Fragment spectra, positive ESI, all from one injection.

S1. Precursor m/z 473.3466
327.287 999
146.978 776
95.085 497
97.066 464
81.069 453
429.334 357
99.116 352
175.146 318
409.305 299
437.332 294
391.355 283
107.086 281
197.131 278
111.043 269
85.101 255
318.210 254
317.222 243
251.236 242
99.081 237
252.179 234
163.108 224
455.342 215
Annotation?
Mass differences fit C6H10O4 to 327.287. By mass alone: 107.086 C8H11+, 99.116 C7H15+, 99.081 C6H11O+, 97.066 C6H9O+, 95.085 C7H11+, 85.101 C6H13+.

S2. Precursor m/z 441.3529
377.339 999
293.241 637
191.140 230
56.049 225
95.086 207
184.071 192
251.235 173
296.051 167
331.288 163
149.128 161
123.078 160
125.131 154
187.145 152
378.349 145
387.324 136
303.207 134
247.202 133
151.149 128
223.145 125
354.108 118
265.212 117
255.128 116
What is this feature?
By mass alone: 151.149 C11H19+, 149.128 C6H17N2O2+, 95.086 C7H11+, 56.049 C3H6N+.

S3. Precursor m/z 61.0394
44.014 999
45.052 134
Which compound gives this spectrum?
Mass differences fit NH3 to 44.014. Likely formula CH4N2O ([M+H]+, ion CH5N2O+). Confidence 0.73.
Candidates for CH4N2O [M+H]+, with the chance of each: Urea, NC(N)=O (0.30) | Formylhydrazine, NNC=O (0.08) | imino-methyl-oxidoazanium, C[N+](=N)[O-] (0.04) | other (0.58)

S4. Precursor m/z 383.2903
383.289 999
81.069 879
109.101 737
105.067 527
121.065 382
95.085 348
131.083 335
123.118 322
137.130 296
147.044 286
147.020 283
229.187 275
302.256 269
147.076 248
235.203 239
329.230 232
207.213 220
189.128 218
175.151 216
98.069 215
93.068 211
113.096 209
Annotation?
By mass alone: 147.076 C5H11N2O3+, 123.118 C9H15+, 121.065 C8H9O+, 109.101 C8H13+, 95.085 C7H11+, 81.069 C6H9+.

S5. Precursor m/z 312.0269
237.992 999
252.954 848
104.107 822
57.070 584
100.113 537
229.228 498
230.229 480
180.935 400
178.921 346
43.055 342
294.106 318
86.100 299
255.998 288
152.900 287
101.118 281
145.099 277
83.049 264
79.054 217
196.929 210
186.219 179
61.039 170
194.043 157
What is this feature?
Mass differences fit C3H9N to 252.954. By mass alone: 104.107 C5H14NO+, 100.113 C6H14N+, 79.054 C6H7+, 57.070 C4H9+, 43.055 C3H7+. Possible markers: 104.107 (choline).

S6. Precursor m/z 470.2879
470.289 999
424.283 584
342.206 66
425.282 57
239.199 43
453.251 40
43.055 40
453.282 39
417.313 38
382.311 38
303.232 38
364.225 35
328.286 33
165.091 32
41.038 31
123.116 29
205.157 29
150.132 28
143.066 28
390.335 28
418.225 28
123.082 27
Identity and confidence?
Mass differences fit CH2O2 to 424.283. By mass alone: 123.116 C9H15+, 43.055 C3H7+, 41.038 C3H5+. Tentative formulas, best first: C28H40NO5+ (70% of fragment height). Top candidate: [M+H]+ of C28H39NO5.

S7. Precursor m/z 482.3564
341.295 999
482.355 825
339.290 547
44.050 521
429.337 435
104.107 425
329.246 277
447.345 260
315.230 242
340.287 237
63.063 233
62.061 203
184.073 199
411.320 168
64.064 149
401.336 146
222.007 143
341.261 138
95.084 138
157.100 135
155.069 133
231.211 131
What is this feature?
By mass alone: 157.100 C12H13+, 104.107 C5H14NO+, 62.061 C2H8NO+, 44.050 C2H6N+. Possible markers: 104.107 (choline).

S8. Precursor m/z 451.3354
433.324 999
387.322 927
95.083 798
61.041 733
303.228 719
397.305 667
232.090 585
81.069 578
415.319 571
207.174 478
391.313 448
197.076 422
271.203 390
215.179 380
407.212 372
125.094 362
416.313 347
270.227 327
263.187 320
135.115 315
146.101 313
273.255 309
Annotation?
Mass differences fit H2O to 433.324, 3 H2O to 397.305, C2H4O2 to 391.313. By mass alone: 81.069 C6H9+.

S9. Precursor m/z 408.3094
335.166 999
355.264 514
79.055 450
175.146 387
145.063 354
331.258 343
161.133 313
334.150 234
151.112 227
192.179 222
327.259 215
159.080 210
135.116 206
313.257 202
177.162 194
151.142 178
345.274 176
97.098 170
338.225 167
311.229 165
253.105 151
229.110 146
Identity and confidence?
Peaks explained: 355.264 C24H35O2+, 161.133 C12H17+, 159.080 C11H11O+, 151.112 C10H15O+, 145.063 C10H9O+, 79.055 C6H7+. Ion formula probably C24H42NO4+. Much of the strong signal is not assigned to this ion.

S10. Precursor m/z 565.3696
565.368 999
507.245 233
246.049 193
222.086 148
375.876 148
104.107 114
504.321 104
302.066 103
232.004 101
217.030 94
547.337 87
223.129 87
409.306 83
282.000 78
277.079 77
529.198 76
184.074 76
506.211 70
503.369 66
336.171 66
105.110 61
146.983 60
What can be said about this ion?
By mass alone: 104.107 C5H14NO+. Possible markers: 104.107 (choline).

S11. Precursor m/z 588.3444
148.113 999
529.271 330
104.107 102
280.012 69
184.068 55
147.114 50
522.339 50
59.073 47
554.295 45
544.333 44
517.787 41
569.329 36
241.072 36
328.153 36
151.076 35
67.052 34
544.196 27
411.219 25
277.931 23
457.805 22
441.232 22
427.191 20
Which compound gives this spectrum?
Mass differences fit C3H9N to 529.271. By mass alone: 148.113 C10H14N+, 104.107 C5H14NO+.

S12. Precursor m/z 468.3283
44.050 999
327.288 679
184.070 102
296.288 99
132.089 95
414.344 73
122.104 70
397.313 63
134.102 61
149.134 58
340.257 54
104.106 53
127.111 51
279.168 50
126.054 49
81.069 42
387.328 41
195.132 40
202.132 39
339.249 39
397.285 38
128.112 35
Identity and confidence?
By mass alone: 104.106 C5H14NO+, 44.050 C2H6N+.

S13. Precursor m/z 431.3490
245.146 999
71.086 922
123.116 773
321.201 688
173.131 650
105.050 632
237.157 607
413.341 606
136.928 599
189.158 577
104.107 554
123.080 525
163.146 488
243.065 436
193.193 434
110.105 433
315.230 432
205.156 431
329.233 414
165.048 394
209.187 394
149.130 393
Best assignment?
By mass alone: 123.116 C9H15+, 104.107 C5H14NO+, 71.086 C5H11+. Possible markers: 104.107 (choline).

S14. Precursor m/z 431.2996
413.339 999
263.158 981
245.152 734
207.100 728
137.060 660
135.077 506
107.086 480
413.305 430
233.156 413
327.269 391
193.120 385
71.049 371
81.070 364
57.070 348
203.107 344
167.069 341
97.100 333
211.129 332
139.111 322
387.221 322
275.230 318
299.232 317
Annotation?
By mass alone: 107.086 C8H11+, 97.100 C7H13+, 81.070 C6H9+, 57.070 C4H9+.

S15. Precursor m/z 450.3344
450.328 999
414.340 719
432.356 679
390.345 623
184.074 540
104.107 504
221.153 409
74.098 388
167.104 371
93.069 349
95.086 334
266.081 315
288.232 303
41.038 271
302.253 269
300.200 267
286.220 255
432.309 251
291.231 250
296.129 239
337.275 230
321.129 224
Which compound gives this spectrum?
By mass alone: 104.107 C5H14NO+, 95.086 C7H11+, 41.038 C3H5+. Possible markers: 104.107 (choline).

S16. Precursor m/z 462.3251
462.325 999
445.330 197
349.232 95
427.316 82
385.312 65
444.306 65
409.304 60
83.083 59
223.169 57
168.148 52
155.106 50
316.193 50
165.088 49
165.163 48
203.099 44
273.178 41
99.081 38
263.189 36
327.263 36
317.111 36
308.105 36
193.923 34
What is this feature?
By mass alone: 99.081 C6H11O+.

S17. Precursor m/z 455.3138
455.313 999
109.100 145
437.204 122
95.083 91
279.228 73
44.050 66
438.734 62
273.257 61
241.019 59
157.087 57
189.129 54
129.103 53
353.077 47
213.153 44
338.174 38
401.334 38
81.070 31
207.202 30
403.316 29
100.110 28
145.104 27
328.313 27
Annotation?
By mass alone: 129.103 C6H13N2O+, 81.070 C6H9+, 44.050 C2H6N+.

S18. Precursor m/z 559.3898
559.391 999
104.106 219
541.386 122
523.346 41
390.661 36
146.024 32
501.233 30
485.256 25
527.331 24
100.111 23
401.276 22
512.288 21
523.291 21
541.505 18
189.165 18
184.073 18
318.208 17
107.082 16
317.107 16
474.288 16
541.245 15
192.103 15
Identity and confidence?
By mass alone: 104.106 C5H14NO+, 100.111 C6H14N+. Possible markers: 104.106 (choline).

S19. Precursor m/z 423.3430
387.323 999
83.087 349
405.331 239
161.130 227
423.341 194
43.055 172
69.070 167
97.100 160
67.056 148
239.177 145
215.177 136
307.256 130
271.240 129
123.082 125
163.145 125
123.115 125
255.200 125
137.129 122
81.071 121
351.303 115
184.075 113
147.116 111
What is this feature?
Mass differences fit H2O to 405.331, 2 H2O to 387.323. By mass alone: 97.100 C7H13+, 83.087 C6H11+, 69.070 C5H9+, 43.055 C3H7+.

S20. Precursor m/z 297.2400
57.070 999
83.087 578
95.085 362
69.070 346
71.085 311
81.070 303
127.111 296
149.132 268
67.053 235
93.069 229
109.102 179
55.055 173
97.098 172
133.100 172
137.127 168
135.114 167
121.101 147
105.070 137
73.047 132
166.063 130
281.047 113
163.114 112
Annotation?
By mass alone: 149.132 C11H17+, 95.085 C7H11+, 81.070 C6H9+, 71.085 C5H11+, 69.070 C5H9+, 57.070 C4H9+, 55.055 C4H7+.

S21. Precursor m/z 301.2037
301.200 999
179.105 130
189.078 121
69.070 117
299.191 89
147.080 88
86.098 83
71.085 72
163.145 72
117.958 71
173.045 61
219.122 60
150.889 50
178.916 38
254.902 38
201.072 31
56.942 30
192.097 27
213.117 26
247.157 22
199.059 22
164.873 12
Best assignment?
By mass alone: 71.085 C5H11+, 69.070 C5H9+.

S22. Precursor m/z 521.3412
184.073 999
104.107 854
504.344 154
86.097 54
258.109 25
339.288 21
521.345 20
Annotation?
By mass alone: 104.107 C5H14NO+, 86.097 C5H12N+. Possible markers: 104.107 (choline).

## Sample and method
Species: Homo sapiens
Instrument: 6545 Q-TOF LC/MS
Dataset: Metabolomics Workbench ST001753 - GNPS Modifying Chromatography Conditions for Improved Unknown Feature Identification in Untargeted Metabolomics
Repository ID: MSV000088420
